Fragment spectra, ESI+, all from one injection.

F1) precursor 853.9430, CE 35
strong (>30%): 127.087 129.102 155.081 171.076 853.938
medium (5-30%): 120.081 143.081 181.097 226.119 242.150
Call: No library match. No formula scored well. Low-mass fragments fit 171.076 C7H11N2O3+, 155.081 C7H11N2O2+, 143.081 C6H11N2O2+, 129.102 C6H13N2O+, 127.087 C6H11N2O+, 120.081 C8H10N+. Commonly read as 120.081 (phenylalanine immonium), though other structures fit. tR 1.6 min.

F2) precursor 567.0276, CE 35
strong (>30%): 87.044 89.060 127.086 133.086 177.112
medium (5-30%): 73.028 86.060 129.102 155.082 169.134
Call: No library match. No formula scored well. Low-mass fragments fit 169.134 C9H17N2O+, 155.082 C7H11N2O2+, 129.102 C6H13N2O+, 127.086 C6H11N2O+, 89.060 C4H9O2+, 87.044 C4H7O2+, 86.060 C4H8NO+, 73.028 C3H5O2+. Commonly read as 89.060 (polyethylene glycol unit), though other structures fit. The spectrum may be mixed. tR 1.6 min.

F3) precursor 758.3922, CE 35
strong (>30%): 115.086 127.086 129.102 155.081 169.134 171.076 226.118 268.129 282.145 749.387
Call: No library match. No formula scored well. Low-mass fragments fit 171.076 C7H11N2O3+, 169.134 C9H17N2O+, 155.081 C7H11N2O2+, 129.102 C6H13N2O+, 127.086 C6H11N2O+, 115.086 C5H11N2O+. The spectrum may be mixed. tR 1.6 min.

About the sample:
Organism: Homo sapiens
Instrument: Obitrap ID-X Tribrid
Material: tibial bone
Decomposition stage: Skeletonised
Time: 834 days post-mortem
Clinical group: deceased body donor
Method: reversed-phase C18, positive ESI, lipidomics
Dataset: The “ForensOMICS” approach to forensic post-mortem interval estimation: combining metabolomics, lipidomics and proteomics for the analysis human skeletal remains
